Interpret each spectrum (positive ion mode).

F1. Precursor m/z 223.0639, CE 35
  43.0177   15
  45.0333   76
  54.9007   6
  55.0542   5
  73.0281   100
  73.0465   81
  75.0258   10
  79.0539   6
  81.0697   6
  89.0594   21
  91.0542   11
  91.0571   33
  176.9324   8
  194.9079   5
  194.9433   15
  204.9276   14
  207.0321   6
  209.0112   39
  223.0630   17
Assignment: Low-mass fragments fit 91.0542 C7H7+, 89.0594 C4H9O2+, 81.0697 C6H9+, 79.0539 C6H7+, 73.0281 C3H5O2+, 55.0542 C4H7+, 45.0333 C2H5O+, 43.0177 C2H3O+. Retention time: 4.1 min.

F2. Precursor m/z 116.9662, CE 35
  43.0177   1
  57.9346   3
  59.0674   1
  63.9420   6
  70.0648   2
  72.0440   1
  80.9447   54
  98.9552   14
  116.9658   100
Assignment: Likely inorganic or metal-containing ion. Retention time: 4.0 min.

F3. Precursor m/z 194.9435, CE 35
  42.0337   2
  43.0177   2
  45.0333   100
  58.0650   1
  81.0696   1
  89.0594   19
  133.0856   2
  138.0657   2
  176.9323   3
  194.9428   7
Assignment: Tentative formulas, best first: C6H5Cl2OS+ (score 0.08, explains 55%). The spectrum may be mixed. Retention time: 4.1 min.

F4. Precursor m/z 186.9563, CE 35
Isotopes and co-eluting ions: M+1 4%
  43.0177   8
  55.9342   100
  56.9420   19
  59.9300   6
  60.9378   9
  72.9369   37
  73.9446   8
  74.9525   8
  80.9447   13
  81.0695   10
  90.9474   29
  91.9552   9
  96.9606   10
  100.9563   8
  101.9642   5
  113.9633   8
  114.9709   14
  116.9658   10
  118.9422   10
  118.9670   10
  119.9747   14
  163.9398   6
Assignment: Likely inorganic or metal-containing ion. Retention time: 4.0 min.

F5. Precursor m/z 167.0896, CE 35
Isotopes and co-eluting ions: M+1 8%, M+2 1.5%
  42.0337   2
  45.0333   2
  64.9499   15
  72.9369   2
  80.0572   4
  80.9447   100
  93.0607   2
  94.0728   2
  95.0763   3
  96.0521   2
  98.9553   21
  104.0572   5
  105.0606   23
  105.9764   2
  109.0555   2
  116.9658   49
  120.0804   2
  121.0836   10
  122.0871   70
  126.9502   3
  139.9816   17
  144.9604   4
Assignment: The ion is C9H12NO2+. The selected precursor is its M+1 isotope peak. Retention time: 4.1 min.

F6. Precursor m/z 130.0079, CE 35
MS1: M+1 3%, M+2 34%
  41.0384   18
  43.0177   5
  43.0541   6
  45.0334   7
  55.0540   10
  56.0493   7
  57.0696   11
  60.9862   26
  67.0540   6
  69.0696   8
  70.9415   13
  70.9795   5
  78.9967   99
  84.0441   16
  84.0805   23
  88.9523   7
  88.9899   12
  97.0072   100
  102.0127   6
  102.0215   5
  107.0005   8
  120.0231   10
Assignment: Low-mass fragments fit 43.0177 C2H3O+. Retention time: 4.0 min.

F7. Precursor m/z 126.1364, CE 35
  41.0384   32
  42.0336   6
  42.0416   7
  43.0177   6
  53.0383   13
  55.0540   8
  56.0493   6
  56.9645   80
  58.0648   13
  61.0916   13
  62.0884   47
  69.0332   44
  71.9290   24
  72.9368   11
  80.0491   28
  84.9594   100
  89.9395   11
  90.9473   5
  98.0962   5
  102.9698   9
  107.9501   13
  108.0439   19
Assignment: Unknown. The spectrum may be mixed. Retention time: 4.0 min.

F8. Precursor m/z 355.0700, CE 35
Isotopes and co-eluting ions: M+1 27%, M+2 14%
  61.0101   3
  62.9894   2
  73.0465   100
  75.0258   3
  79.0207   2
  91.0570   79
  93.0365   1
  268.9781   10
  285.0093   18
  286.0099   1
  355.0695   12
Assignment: Likely siloxane background ion. Retention time: 4.0 min.

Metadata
Species: Homo sapiens
Mass spectrometer: Thermo Orbitrap Fusion Lumos Tribrid
Material: bone marrow serum
Method: reversed-phase positive
Clinical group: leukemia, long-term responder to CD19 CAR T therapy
Time: day 28 after CAR T infusion
Treatment: CD19 CAR T cell therapy
Sample: sample source: Bone marrow serum
Data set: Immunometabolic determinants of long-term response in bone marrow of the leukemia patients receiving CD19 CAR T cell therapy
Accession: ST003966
